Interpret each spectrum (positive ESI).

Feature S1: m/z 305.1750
mz 81.0702 abund 23 = C6H9+, mz 93.0701 abund 24 = C7H9+, mz 95.0857 abund 24 = C7H11+, mz 107.0857 abund 27 = C8H11+ (loss of C10H14O4), mz 109.0650 abund 22 = C7H9O+ (loss of C11H16O3), mz 119.0857 abund 31 = C9H11+ (loss of C9H14O4), mz 129.0183 abund 39 = C5H5O4+ (loss of C13H20), mz 131.0858 abund 23 = C10H11+ (loss of C8H14O4), mz 145.1014 abund 27 = C11H13+ (loss of C7H12O4), mz 147.0443 abund 26 = C9H7O2+ (loss of C9H18O2), mz 157.1014 abund 30 = C12H13+ (loss of C6H12O4), mz 159.1172 abund 27 = C12H15+ (loss of C6H10O4), mz 163.0754 abund 25 = C10H11O2+ (loss of C8H14O2), mz 171.1170 abund 25 = C13H15+ (loss of C5H10O4), mz 185.1326 abund 27 = C14H17+ (loss of C4H8O4), mz 199.1487 abund 24 = C15H19+ (loss of C3H6O4), mz 203.1070 abund 24 = C13H15O2+ (loss of C5H10O2), mz 205.1226 abund 22 = C13H17O2+ (loss of C5H8O2), mz 209.1329 abund 22 = C16H17+ (loss of C2H8O4), mz 224.1157 abund 73, mz 227.1435 abund 45 = C16H19O+ (loss of C2H6O3), mz 242.1263 abund 39, mz 245.1540 abund 35 = C16H21O2+ (loss of C2H4O2), mz 269.1540 abund 24 = C18H21O2+ (loss of 2 H2O), mz 270.1212 abund 62, mz 287.1647 abund 74 = C18H23O3+ (loss of H2O), mz 288.1317 abund 84, mz 305.1750 abund 100 = C18H25O4+ precursor
Interpretation: Ion formula C18H25O4+; adduct and structure open. RT = 7.8 min

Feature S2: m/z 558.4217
mz 97.0650 abund 3, mz 99.0806 abund 4 = C6H11O+, mz 101.0962 abund 4 = C6H13O+, mz 115.0755 abund 13 = C6H11O2+, mz 117.0912 abund 100 = C6H13O2+, mz 175.1332 abund 43 = C9H19O3+, mz 225.1966 abund 7, mz 226.2000 abund 4, mz 233.1751 abund 14 = C12H25O4+, mz 251.1861 abund 2, mz 291.2176 abund 3, mz 541.3944 abund 3
Interpretation: [M+NH4]+ of C27H56O10; best candidate, uncertain: PPG (9), CC(O)COC(C)COC(C)COC(C)COC(C)COC(C)COC(C)COC(C)COC(C)CO. Likely class: Organooxygen compounds. RT = 8.6 min.
Candidates for C27H56O10 [M+NH4]+, with the chance of each: PPG (9), CC(O)COC(C)COC(C)COC(C)COC(C)COC(C)COC(C)COC(C)COC(C)CO 0.67; not listed 0.33

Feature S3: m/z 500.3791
mz 97.0649 abund 4, mz 99.0806 abund 5 = C6H11O+, mz 101.0963 abund 4 = C6H13O+, mz 115.0755 abund 20 = C6H11O2+, mz 117.0912 abund 100 = C6H13O2+, mz 157.1226 abund 3, mz 175.1332 abund 45 = C9H19O3+, mz 192.1386 abund 5 = C12H18NO+, mz 233.1751 abund 18 = C12H25O4+, mz 251.1857 abund 3, mz 291.2169 abund 4, mz 483.3542 abund 5 = C24H51O9+ (loss of NH3)
Interpretation: Likely PPG (8), CC(O)COC(C)COC(C)COC(C)COC(C)COC(C)COC(C)COC(C)CO (C24H50O9, [M+NH4]+). Likely class: Organooxygen compounds. RT = 8.0 min.
Candidates for C24H50O9 [M+NH4]+, with the chance of each: PPG (8), CC(O)COC(C)COC(C)COC(C)COC(C)COC(C)COC(C)COC(C)CO 0.77; OCCCOCCCOCCCOCCCOCCCOCCCOCCCOCCCO 0.05; CC(O)COC(C)COC(C)COC(C)COCC(C)OCC(C)OCC(C)OCC(C)O 0.04; not listed 0.14

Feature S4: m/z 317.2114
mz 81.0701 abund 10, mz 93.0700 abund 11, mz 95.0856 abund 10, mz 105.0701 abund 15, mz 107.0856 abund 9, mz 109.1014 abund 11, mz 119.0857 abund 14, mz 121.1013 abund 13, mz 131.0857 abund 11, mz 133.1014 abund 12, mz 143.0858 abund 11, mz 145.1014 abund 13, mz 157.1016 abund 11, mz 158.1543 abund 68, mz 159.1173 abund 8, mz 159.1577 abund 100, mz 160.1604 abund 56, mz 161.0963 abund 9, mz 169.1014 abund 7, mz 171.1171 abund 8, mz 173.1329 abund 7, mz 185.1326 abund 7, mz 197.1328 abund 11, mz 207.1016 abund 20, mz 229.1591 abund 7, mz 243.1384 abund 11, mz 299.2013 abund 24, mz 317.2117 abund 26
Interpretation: Ion formula C20H29O3+; adduct and structure open. RT = 8.2 min

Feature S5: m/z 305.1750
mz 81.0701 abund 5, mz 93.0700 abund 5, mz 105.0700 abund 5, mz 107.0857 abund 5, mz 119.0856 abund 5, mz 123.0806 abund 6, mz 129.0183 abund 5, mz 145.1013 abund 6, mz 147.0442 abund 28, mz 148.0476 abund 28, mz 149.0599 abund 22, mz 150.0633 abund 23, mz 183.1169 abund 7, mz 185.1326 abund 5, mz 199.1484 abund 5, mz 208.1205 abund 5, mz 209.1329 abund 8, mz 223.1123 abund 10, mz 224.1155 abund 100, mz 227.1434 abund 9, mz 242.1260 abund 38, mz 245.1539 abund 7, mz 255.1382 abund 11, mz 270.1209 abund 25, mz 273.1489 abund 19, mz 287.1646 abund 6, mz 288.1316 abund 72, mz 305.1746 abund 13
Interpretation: Ion formula C18H25O4+; adduct and structure open. This scan alone may not settle the call. Much of the strong signal is not assigned to this ion. RT = 8.4 min

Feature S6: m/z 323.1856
mz 105.0700 abund 23 = C8H9+, mz 107.0856 abund 24 = C8H11+, mz 115.0755 abund 22 = C6H11O2+, mz 119.0857 abund 24 = C9H11+, mz 131.0857 abund 25 = C10H11+ (loss of C8H16O5), mz 133.1013 abund 27 = C10H13+ (loss of C8H14O5), mz 143.0857 abund 24 = C11H11+ (loss of C7H16O5), mz 145.1014 abund 48 = C11H13+ (loss of C7H14O5), mz 157.1013 abund 33 = C12H13+ (loss of C6H14O5), mz 159.1171 abund 34 = C12H15+ (loss of C6H12O5), mz 171.1170 abund 21 = C13H15+ (loss of C5H12O5), mz 172.9558 abund 33, mz 185.1327 abund 54 = C14H17+ (loss of C4H10O5), mz 187.1483 abund 19 = C14H19+ (loss of C4H8O5), mz 199.1482 abund 44 = C15H19+ (loss of C3H8O5), mz 209.1329 abund 26 = C16H17+ (loss of C2H10O5), mz 216.9821 abund 100, mz 217.0865 abund 22, mz 227.1434 abund 78 = C16H19O+ (loss of C2H8O4), mz 229.1589 abund 21 = C16H21O+ (loss of C2H6O4), mz 231.1020 abund 44, mz 245.1539 abund 52 = C16H21O2+ (loss of C2H6O3), mz 255.1384 abund 48 = C17H19O2+ (loss of CH8O3), mz 259.1697 abund 20 = C17H23O2+ (loss of CH2O2 + H2O), mz 273.1489 abund 52 = C17H21O3+ (loss of CH6O2), mz 287.1649 abund 34 = C18H23O3+ (loss of 2 H2O), mz 291.1594 abund 23 = C17H23O4+ (loss of CH4O), mz 305.1756 abund 27 = C18H25O4+ (loss of H2O)
Interpretation: C18H27O5+; most likely C18H26O5 as [M+H]+. No structure assigned. RT = 8.1 min

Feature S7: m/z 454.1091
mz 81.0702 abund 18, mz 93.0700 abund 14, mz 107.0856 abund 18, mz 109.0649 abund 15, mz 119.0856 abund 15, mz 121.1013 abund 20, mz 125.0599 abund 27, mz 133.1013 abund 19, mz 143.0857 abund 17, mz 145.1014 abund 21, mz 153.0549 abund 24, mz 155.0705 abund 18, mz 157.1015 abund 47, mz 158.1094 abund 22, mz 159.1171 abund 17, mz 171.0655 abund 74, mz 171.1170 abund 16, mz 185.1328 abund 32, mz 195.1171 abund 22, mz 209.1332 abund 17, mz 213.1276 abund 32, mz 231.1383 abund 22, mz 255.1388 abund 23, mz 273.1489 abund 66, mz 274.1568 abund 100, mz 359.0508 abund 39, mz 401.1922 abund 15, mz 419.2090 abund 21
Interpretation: By mass alone: 171.1170 C13H15+, 171.0655 C8H11O4+, 159.1171 C12H15+, 157.1015 C12H13+, 155.0705 C8H11O3+, 153.0549 C8H9O3+, 145.1014 C11H13+, 143.0857 C11H11+, 133.1013 C10H13+, 125.0599 C7H9O2+, 121.1013 C9H13+, 119.0856 C9H11+, 109.0649 C7H9O+, 107.0856 C8H11+, 93.0700 C7H9+, 81.0702 C6H9+. Formula: undetermined. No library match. RT = 7.8 min

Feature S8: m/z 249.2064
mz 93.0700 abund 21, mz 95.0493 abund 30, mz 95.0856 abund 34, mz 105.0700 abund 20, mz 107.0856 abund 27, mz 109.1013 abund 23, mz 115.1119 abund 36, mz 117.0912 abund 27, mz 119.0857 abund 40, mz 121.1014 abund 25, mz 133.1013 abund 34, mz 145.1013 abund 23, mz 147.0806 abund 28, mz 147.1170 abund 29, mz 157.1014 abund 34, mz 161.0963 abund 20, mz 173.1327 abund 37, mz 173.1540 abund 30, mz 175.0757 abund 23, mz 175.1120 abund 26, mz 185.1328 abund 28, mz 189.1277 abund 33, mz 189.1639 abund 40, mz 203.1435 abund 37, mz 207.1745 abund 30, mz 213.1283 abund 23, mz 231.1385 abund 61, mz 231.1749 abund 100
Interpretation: Best ion formula, uncertain: C13H29O4+. This scan alone may not settle the call. RT = 8.4 min

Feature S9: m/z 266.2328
mz 97.1013 abund 8 = C7H13+ (loss of C6H19NO4), mz 101.0962 abund 6 = C6H13O+ (loss of C7H19NO3), mz 115.1119 abund 79 = C7H15O+ (*C(C)COCCCC), mz 117.0911 abund 35 = C6H13O2+ (*CC(C)OCC(C)O), mz 173.1538 abund 100 = C10H21O2+ (*C(C)COC(C)COCCCC), mz 231.1960 abund 2, mz 249.2064 abund 65 = C13H29O4+ (loss of NH3)
Interpretation: Likely Tri(propylene glycol) butyl ether, CCCCOCC(C)OCC(C)OCC(C)O (C13H28O4, [M+NH4]+). Likely class: Organooxygen compounds. RT = 8.3 min.
Candidates for C13H28O4 [M+NH4]+, with the chance of each: Tri(propylene glycol) butyl ether, CCCCOCC(C)OCC(C)OCC(C)O 0.71; 3-[3-(3-butoxypropoxy)propoxy]propan-1-ol, CCCCOCCCOCCCOCCCO 0.08; not listed 0.21

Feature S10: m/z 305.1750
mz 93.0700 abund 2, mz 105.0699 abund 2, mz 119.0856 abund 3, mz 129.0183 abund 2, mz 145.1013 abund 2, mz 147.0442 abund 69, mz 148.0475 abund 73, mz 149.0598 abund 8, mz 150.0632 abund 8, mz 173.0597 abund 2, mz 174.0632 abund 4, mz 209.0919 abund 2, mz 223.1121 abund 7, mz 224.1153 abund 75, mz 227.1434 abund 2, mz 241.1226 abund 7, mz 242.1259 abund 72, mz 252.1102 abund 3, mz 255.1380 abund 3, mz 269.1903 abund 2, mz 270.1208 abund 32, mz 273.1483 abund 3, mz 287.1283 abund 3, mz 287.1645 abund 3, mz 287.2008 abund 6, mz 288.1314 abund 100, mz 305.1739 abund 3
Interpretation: Ion formula C18H25O4+; adduct and structure open. This scan alone may not settle the call. Much of the strong signal is not assigned to this ion. RT = 8.5 min

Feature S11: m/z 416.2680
mz 85.1014 abund 15 = C6H13+, mz 89.0599 abund 100 = C4H9O2+, mz 97.1012 abund 3, mz 107.0704 abund 5 = C4H11O3+, mz 107.0856 abund 2, mz 111.1169 abund 2, mz 133.0861 abund 37 = C6H13O3+, mz 151.0967 abund 94 = C6H15O4+, mz 257.2480 abund 4 = C16H33O2+ (loss of C2H9NO5S), mz 319.2848 abund 98 = C18H39O4+ (loss of H3NO3S)
Interpretation: [M+NH4]+ of C18H38O7S; a weak lead is 2-[2-(2-dodecoxyethoxy)ethoxy]ethyl hydrogen sulfate, CCCCCCCCCCCCOCCOCCOCCOS(=O)(=O)O or something close to it. Likely class: Organic sulfuric acids and derivatives. RT = 8.4 min.
Candidates for C18H38O7S [M+NH4]+, with the chance of each: 2-[2-(2-dodecoxyethoxy)ethoxy]ethyl hydrogen sulfate, CCCCCCCCCCCCOCCOCCOCCOS(=O)(=O)O 0.48; not listed 0.52

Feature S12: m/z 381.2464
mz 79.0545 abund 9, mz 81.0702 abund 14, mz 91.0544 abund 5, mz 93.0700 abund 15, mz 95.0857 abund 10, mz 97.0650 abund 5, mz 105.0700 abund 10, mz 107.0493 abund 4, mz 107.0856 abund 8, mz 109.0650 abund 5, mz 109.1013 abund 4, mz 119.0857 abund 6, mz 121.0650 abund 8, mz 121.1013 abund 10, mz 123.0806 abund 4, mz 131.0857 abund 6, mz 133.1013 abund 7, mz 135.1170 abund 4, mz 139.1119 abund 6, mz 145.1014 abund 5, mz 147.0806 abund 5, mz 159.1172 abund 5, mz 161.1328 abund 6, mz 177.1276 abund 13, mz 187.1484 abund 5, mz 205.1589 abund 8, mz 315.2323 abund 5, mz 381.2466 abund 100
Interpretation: Tentative formulas, best first: C22H37O3S+ 0.53. If C22H37O3S+: main product ions: 315.2323 C21H31O2+, 205.1589 C14H21O+, 187.1484 C14H19+, 177.1276 C12H17O+, 161.1328 C12H17+, 159.1172 C12H15+, 147.0806 C10H11O+, 145.1014 C11H13+, 139.1119 C9H15O+, 135.1170 C10H15+, 133.1013 C10H13+, 131.0857 C10H11+, 123.0806 C8H11O+, 121.1013 C9H13+, 121.0650 C8H9O+, 119.0857 C9H11+, 109.1013 C8H13+, 109.0650 C7H9O+, 107.0856 C8H11+, 107.0493 C7H7O+, 105.0700 C8H9+, 97.0650 C6H9O+, 95.0857 C7H11+, 93.0700 C7H9+, 91.0544 C7H7+, 81.0702 C6H9+, 79.0545 C6H7+. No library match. RT = 8.0 min

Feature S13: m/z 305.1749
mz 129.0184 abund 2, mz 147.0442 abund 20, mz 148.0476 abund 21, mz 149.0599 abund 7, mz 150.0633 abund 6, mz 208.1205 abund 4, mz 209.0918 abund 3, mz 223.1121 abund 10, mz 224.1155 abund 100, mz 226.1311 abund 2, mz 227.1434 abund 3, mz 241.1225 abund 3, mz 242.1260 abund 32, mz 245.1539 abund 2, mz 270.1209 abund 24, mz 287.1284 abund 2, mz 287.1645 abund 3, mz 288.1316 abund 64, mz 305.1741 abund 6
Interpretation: Ion formula C18H25O4+; adduct and structure open. This scan alone may not settle the call. Much of the strong signal is not assigned to this ion. RT = 8.2 min

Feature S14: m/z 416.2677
mz 85.1014 abund 3, mz 89.0599 abund 21 = C4H9O2+, mz 100.1122 abund 16, mz 119.0493 abund 20 = C8H7O+, mz 133.0861 abund 8 = C6H13O3+, mz 143.1180 abund 2, mz 151.0967 abund 20 = C6H15O4+, mz 192.1384 abund 90 = C12H18NO+, mz 225.1964 abund 100, mz 319.2847 abund 18 = C18H39O4+ (loss of H3NO3S)
Interpretation: Ion formula C18H42NO7S+; adduct and structure open. Likely class: Organic sulfuric acids and derivatives. This scan alone may not settle the call. RT = 8.6 min

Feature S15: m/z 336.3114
mz 81.0702 abund 11 = C6H9+, mz 85.1014 abund 17 = C6H13+, mz 89.0599 abund 100, mz 93.0700 abund 10 = C7H9+, mz 95.0857 abund 11 = C7H11+, mz 105.0701 abund 9 = C8H9+, mz 107.0856 abund 13 = C8H11+, mz 109.1013 abund 8 = C8H13+, mz 119.0856 abund 8 = C9H11+, mz 123.1170 abund 8 = C9H15+, mz 133.0861 abund 28, mz 133.1011 abund 10 = C10H13+, mz 151.0967 abund 61 = C6H15O4+ (loss of C12H27N), mz 155.1433 abund 10 = C10H19O+ (loss of C8H23NO3), mz 157.1015 abund 9, mz 201.1276 abund 9, mz 229.1436 abund 8, mz 245.1537 abund 9, mz 255.1751 abund 8, mz 273.1488 abund 10, mz 273.1851 abund 10, mz 283.1694 abund 14, mz 301.1439 abund 10, mz 301.1801 abund 29, mz 318.2120 abund 8, mz 319.1540 abund 17, mz 319.1906 abund 30, mz 319.2846 abund 25 = C18H39O4+ (loss of NH3)
Interpretation: [M+NH4]+ of C18H38O4; probably Triethylene Glycol Monododecyl Ether, CCCCCCCCCCCCOCCOCCOCCO or a near isomer. Likely class: Organooxygen compounds. RT = 8.4 min.
Candidates for C18H38O4 [M+NH4]+, with the chance of each: Triethylene Glycol Monododecyl Ether, CCCCCCCCCCCCOCCOCCOCCO 0.19; not listed 0.81

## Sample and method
Source given for the study: environmental samples
MS platform: Q Exactive
Study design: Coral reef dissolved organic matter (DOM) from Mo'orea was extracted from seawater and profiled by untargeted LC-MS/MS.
Material: seawater DOM (PPL extract)
Setting: coral reef, Mo'orea
Method: Q Exactive LC-MS/MS, PPL extract
Project: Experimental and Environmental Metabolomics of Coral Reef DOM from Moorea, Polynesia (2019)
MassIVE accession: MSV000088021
